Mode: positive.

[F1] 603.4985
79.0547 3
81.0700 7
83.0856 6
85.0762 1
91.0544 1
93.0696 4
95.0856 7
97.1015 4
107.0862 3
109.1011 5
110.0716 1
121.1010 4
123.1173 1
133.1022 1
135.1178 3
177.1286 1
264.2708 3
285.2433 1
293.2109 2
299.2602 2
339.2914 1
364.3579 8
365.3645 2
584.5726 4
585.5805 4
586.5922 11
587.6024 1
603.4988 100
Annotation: Best ion formula, uncertain: C36H68NaO5+. Likely class: Glycerolipids. This scan alone may not settle the call. Elutes at 529 s.
Assigned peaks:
- m/z 79.0547 C6H7+
- m/z 81.0700 C6H9+
- m/z 83.0856 C6H11+
- m/z 91.0544 C7H7+
- m/z 93.0696 C7H9+
- m/z 95.0856 C7H11+
- m/z 97.1015 C7H13+
- m/z 107.0862 C8H11+
- m/z 109.1011 C8H13+
- m/z 121.1010 C9H13+
- m/z 123.1173 C9H15+
- m/z 133.1022 C10H13+
- m/z 135.1178 C10H15+
- m/z 177.1286 C12H17O+
- m/z 285.2433 C17H33O3+
- m/z 293.2109 C18H29O3+
- m/z 299.2602 C18H35O3+
- m/z 339.2914 C21H39O3+
- m/z 603.4988 C36H68NaO5+ precursor

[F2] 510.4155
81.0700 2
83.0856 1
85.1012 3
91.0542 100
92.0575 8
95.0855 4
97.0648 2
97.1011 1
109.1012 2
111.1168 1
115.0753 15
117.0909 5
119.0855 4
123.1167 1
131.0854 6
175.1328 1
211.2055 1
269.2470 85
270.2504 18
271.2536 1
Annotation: Tentatively 2-[2-(2-phenylmethoxypropoxy)propoxy]propyl tetradecanoate, CCCCCCCCCCCCCC(=O)OCC(C)OCC(C)OCC(C)OCc1ccccc1 or a related isomer (C30H52O5, [M+NH4]+). Likely class: Benzene and substituted derivatives. Elutes at 532 s.
Assigned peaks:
- m/z 91.0542 C7H7+
- m/z 95.0855 C7H11+
- m/z 115.0753 C6H11O2+
- m/z 117.0909 C6H13O2+
- m/z 119.0855 C9H11+
- m/z 131.0854 C10H11+
- m/z 269.2470 C17H33O2+
Structure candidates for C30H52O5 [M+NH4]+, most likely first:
- 2-[2-(2-phenylmethoxypropoxy)propoxy]propyl tetradecanoate, CCCCCCCCCCCCCC(=O)OCC(C)OCC(C)OCC(C)OCc1ccccc1 (0.39)
- CCCCCCCCCCCCCC(=O)OC(C)COC(C)COC(C)COCc1ccccc1 (0.28)
- none of these (0.33)

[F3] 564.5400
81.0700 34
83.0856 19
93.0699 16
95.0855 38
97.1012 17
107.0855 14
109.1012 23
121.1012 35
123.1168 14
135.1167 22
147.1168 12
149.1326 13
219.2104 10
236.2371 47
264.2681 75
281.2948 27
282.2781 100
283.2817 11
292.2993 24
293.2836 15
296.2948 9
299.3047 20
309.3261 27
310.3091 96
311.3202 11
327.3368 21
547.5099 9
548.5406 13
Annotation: Small ions: 149.1326 C11H17+, 147.1168 C11H15+, 135.1167 C10H15+, 123.1168 C9H15+, 121.1012 C9H13+, 109.1012 C8H13+, 107.0855 C8H11+, 97.1012 C7H13+, 95.0855 C7H11+, 93.0699 C7H9+, 83.0856 C6H11+, 81.0700 C6H9+. No formula scored well. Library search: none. Elutes at 539 s.

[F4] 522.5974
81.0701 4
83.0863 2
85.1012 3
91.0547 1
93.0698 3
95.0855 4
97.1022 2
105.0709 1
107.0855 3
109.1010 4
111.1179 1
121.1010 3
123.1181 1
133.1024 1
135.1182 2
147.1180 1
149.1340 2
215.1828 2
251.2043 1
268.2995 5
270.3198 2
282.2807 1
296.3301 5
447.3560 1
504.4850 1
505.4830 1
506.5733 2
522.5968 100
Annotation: Best ion formula, uncertain: C36H76N+. Elutes at 536 s.

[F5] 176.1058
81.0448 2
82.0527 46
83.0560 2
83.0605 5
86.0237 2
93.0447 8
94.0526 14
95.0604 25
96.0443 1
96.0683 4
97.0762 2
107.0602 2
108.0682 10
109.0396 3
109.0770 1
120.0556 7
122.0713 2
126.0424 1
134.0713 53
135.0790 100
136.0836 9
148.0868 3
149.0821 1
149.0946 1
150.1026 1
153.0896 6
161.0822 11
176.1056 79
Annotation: Best ion formula, uncertain: C11H14NO+. The call may need more than this one scan. Elutes at 538 s.

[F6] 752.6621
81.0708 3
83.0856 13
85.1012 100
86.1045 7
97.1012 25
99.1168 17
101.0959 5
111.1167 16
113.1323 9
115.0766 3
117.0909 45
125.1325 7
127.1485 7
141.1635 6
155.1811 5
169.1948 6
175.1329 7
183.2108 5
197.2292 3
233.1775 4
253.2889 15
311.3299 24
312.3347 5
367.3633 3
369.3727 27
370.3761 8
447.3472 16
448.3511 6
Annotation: Likely formula C42H86O9 ([M+NH4]+, ion C42H90NO9+). Likely class: Organooxygen compounds. Elutes at 545 s.
Assigned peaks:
- m/z 83.0856 C6H11+
- m/z 85.1012 C6H13+
- m/z 97.1012 C7H13+
- m/z 99.1168 C7H15+
- m/z 101.0959 C6H13O+
- m/z 111.1167 C8H15+
- m/z 113.1323 C8H17+
- m/z 117.0909 C6H13O2+
- m/z 125.1325 C9H17+
- m/z 127.1485 C9H19+
- m/z 141.1635 C10H21+
- m/z 169.1948 C12H25+
- m/z 175.1329 C9H19O3+
- m/z 183.2108 C13H27+
- m/z 253.2889 C18H37+
- m/z 311.3299 C21H43O+
- m/z 369.3727 C24H49O2+
Structure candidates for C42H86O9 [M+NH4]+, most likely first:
- CCCCCCCCCCCCCCCCCCOCC(C)OCC(C)OCC(C)OCC(C)OCC(C)OCC(C)OCC(C)OCC(C)O (in silico) (0.20)
- none of these (0.80)

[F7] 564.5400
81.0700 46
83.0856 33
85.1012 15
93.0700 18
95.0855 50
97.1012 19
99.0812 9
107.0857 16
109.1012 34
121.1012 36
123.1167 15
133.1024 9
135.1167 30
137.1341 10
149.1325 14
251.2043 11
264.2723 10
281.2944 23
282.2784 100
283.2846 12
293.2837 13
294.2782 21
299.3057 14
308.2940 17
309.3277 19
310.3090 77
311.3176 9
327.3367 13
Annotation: Small ions: 149.1325 C11H17+, 135.1167 C10H15+, 123.1167 C9H15+, 121.1012 C9H13+, 109.1012 C8H13+, 107.0857 C8H11+, 99.0812 C6H11O+, 97.1012 C7H13+, 95.0855 C7H11+, 93.0700 C7H9+, 85.1012 C6H13+, 83.0856 C6H11+, 81.0700 C6H9+. No formula scored well. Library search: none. Elutes at 546 s.

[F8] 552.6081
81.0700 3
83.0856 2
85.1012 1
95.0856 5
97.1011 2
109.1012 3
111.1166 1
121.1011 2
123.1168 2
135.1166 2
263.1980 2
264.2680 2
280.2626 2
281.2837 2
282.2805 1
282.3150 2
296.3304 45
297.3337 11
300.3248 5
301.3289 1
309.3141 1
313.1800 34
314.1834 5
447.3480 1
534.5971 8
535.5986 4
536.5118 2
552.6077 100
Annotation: Best ion formula, uncertain: C37H78NO+. Elutes at 542 s.
Assigned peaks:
- m/z 81.0700 C6H9+
- m/z 83.0856 C6H11+
- m/z 95.0856 C7H11+
- m/z 97.1011 C7H13+
- m/z 109.1012 C8H13+
- m/z 123.1168 C9H15+
- m/z 281.2837 C19H37O+
- m/z 282.3150 C19H40N+
- m/z 296.3304 C20H42N+
- m/z 300.3248 C19H42NO+
- m/z 534.5971 C37H76N+ loss of H2O
- m/z 552.6077 C37H78NO+ precursor

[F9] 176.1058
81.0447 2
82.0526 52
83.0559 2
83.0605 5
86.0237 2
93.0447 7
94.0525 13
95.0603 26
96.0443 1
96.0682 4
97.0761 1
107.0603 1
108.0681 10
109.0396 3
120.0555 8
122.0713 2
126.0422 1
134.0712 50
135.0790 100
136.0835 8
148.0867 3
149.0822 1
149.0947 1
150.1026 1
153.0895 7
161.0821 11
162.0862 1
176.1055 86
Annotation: No formula scored well. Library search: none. Elutes at 544 s.

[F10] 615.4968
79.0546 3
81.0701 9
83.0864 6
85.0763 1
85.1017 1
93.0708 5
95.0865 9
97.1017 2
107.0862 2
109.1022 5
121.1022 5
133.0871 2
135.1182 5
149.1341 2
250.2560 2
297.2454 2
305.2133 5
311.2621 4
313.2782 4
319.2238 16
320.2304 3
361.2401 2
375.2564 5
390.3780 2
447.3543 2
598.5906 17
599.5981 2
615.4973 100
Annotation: Best ion formula, uncertain: C39H67O5+. This scan alone may not settle the call. Elutes at 530 s.

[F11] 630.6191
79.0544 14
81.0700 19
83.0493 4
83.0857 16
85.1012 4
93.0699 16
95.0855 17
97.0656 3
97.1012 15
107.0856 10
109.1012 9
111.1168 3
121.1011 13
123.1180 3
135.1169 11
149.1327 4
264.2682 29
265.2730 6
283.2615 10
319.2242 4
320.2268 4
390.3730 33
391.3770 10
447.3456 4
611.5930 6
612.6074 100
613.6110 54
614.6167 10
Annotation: Best ion formula, uncertain: C42H80NO2+. Elutes at 539 s.
Assigned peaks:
- m/z 79.0544 C6H7+
- m/z 81.0700 C6H9+
- m/z 83.0857 C6H11+
- m/z 93.0699 C7H9+
- m/z 95.0855 C7H11+
- m/z 97.1012 C7H13+
- m/z 107.0856 C8H11+
- m/z 109.1012 C8H13+
- m/z 121.1011 C9H13+
- m/z 135.1169 C10H15+
- m/z 264.2682 C18H34N+
- m/z 283.2615 C18H35O2+
- m/z 390.3730 C26H48NO+
- m/z 612.6074 C42H78NO+ loss of H2O

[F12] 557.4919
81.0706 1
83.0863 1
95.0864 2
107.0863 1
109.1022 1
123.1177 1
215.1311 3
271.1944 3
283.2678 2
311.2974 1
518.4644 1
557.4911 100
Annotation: Small ions: 123.1177 C9H15+, 109.1022 C8H13+, 107.0863 C8H11+, 95.0864 C7H11+, 83.0863 C6H11+, 81.0706 C6H9+. No formula scored well. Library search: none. Elutes at 547 s.

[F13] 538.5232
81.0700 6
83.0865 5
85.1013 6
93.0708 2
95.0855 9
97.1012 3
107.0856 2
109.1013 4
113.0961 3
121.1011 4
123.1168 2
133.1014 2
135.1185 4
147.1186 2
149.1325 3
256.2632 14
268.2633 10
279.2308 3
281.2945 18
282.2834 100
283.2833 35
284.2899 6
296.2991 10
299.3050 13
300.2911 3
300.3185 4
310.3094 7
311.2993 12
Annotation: Small ions: 95.0855 C7H11+, 85.1013 C6H13+, 81.0700 C6H9+. No formula scored well. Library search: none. Elutes at 544 s.

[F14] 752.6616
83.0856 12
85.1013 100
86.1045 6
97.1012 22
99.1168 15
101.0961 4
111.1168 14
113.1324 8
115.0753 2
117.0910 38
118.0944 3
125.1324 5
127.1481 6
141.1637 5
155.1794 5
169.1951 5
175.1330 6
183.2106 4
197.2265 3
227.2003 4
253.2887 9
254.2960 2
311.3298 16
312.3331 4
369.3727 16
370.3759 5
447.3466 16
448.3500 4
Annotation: Likely formula C42H86O9 ([M+NH4]+, ion C42H90NO9+). Likely class: Organooxygen compounds. Elutes at 532 s.
Assigned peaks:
- m/z 83.0856 C6H11+
- m/z 85.1013 C6H13+
- m/z 97.1012 C7H13+
- m/z 99.1168 C7H15+
- m/z 101.0961 C6H13O+
- m/z 111.1168 C8H15+
- m/z 113.1324 C8H17+
- m/z 117.0910 C6H13O2+
- m/z 125.1324 C9H17+
- m/z 127.1481 C9H19+
- m/z 141.1637 C10H21+
- m/z 155.1794 C11H23+
- m/z 169.1951 C12H25+
- m/z 175.1330 C9H19O3+
- m/z 183.2106 C13H27+
- m/z 253.2887 C18H37+
- m/z 311.3298 C21H43O+
- m/z 369.3727 C24H49O2+
Structure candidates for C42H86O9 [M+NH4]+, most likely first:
- CCCCCCCCCCCCCCCCCCOCC(C)OCC(C)OCC(C)OCC(C)OCC(C)OCC(C)OCC(C)OCC(C)O (in silico) (0.20)
- none of these (0.80)

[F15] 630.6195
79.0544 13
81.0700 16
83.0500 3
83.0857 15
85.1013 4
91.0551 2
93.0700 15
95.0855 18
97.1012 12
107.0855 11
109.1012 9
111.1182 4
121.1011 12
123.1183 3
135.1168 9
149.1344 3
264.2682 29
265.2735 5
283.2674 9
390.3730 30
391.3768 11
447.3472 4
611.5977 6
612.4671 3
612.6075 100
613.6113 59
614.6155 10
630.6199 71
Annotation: Best ion formula, uncertain: C42H80NO2+. Elutes at 533 s.
Assigned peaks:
- m/z 79.0544 C6H7+
- m/z 81.0700 C6H9+
- m/z 83.0857 C6H11+
- m/z 85.1013 C6H13+
- m/z 93.0700 C7H9+
- m/z 95.0855 C7H11+
- m/z 97.1012 C7H13+
- m/z 107.0855 C8H11+
- m/z 109.1012 C8H13+
- m/z 121.1011 C9H13+
- m/z 135.1168 C10H15+
- m/z 264.2682 C18H34N+
- m/z 390.3730 C26H48NO+
- m/z 612.6075 C42H78NO+ loss of H2O
- m/z 630.6199 C42H80NO2+ precursor

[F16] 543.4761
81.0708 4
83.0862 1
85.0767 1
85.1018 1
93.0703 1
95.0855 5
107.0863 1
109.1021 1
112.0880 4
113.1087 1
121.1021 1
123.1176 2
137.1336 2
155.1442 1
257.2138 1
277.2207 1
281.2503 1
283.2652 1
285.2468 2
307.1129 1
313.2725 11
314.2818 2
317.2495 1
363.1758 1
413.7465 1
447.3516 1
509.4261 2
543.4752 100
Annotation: Best ion formula, uncertain: C34H64NaO3+. This ion alone may not settle the call. Elutes at 544 s.
Assigned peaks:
- m/z 81.0708 C6H9+
- m/z 83.0862 C6H11+
- m/z 85.1018 C6H13+
- m/z 93.0703 C7H9+
- m/z 95.0855 C7H11+
- m/z 107.0863 C8H11+
- m/z 109.1021 C8H13+
- m/z 121.1021 C9H13+
- m/z 123.1176 C9H15+
- m/z 137.1336 C10H17+
- m/z 155.1442 C10H19O+
- m/z 283.2652 C18H35O2+
- m/z 313.2725 C19H37O3+
- m/z 543.4752 C34H64NaO3+ precursor

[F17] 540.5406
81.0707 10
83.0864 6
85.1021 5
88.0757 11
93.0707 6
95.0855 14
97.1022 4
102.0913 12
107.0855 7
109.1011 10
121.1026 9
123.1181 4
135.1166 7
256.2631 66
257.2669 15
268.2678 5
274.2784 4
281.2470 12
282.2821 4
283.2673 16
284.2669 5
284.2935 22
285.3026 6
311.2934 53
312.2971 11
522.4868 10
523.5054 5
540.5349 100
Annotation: Small ions: 135.1166 C10H15+, 109.1011 C8H13+, 107.0855 C8H11+, 97.1022 C7H13+, 95.0855 C7H11+, 93.0707 C7H9+, 88.0757 C4H10NO+, 85.1021 C6H13+, 83.0864 C6H11+, 81.0707 C6H9+. No formula scored well. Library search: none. Elutes at 536 s.

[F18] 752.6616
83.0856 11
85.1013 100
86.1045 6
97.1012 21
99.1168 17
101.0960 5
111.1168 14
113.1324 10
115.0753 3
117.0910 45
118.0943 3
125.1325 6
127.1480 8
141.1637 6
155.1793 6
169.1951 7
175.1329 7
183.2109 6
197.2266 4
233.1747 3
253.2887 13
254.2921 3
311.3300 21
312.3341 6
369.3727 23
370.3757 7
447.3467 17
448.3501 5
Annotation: Likely formula C42H86O9 ([M+NH4]+, ion C42H90NO9+). Elutes at 539 s.
Assigned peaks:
- m/z 83.0856 C6H11+
- m/z 85.1013 C6H13+
- m/z 97.1012 C7H13+
- m/z 99.1168 C7H15+
- m/z 101.0960 C6H13O+
- m/z 111.1168 C8H15+
- m/z 113.1324 C8H17+
- m/z 117.0910 C6H13O2+
- m/z 125.1325 C9H17+
- m/z 127.1480 C9H19+
- m/z 141.1637 C10H21+
- m/z 155.1793 C11H23+
- m/z 169.1951 C12H25+
- m/z 175.1329 C9H19O3+
- m/z 183.2109 C13H27+
- m/z 197.2266 C14H29+
- m/z 253.2887 C18H37+
- m/z 311.3300 C21H43O+
- m/z 369.3727 C24H49O2+
Structure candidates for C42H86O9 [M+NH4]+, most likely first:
- CCCCCCCCCCCCCCCCCCOCC(C)OCC(C)OCC(C)OCC(C)OCC(C)OCC(C)OCC(C)OCC(C)O (in silico) (0.20)
- none of these (0.80)

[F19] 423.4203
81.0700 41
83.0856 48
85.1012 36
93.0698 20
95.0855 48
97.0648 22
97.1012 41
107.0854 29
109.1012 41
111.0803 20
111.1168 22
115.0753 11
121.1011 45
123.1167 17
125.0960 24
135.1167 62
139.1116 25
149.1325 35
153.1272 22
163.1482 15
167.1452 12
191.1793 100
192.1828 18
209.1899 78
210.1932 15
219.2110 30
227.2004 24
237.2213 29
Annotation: Likely formula C28H54O2 ([M+H]+, ion C28H55O2+). Likely class: Fatty Acyls. Elutes at 545 s.
Assigned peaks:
- m/z 81.0700 C6H9+
- m/z 83.0856 C6H11+
- m/z 85.1012 C6H13+
- m/z 93.0698 C7H9+
- m/z 95.0855 C7H11+
- m/z 97.0648 C6H9O+
- m/z 97.1012 C7H13+
- m/z 107.0854 C8H11+
- m/z 109.1012 C8H13+
- m/z 111.0803 C7H11O+
- m/z 111.1168 C8H15+
- m/z 115.0753 C6H11O2+
- m/z 121.1011 C9H13+
- m/z 123.1167 C9H15+
- m/z 125.0960 C8H13O+
- m/z 135.1167 C10H15+
- m/z 139.1116 C9H15O+
- m/z 149.1325 C11H17+
- m/z 153.1272 C10H17O+
- m/z 163.1482 C12H19+
- m/z 191.1793 C14H23+
- m/z 209.1899 C14H25O+
- m/z 219.2110 C16H27+
- m/z 227.2004 C14H27O2+
- m/z 237.2213 C16H29O+
Structure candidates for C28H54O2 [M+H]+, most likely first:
- tetradecyl (Z)-tetradec-9-enoate, CCCCC=CCCCCCCCC(=O)OCCCCCCCCCCCCCC (0.30)
- 11-methyltridecyl (Z)-tetradec-9-enoate, CCCCC=CCCCCCCCC(=O)OCCCCCCCCCCC(C)CC (0.07)
- lauryl palmitoleate, CCCCCCC=CCCCCCCCC(=O)OCCCCCCCCCCCC (0.04)
- none of these (0.59)

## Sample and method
The study covers: Homo sapiens, Propionibacterium acnes
MS platform: Q Exactive
Preparation in this study: Hair follicle extracts analysed by LC-MS/MS on a Q Exactive (untargeted); targeted detection on a triple quadrupole.
Study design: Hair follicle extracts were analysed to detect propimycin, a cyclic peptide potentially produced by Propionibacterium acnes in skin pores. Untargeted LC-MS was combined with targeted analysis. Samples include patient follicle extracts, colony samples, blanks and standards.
Project: hair follicles propimycin detection
Keywords: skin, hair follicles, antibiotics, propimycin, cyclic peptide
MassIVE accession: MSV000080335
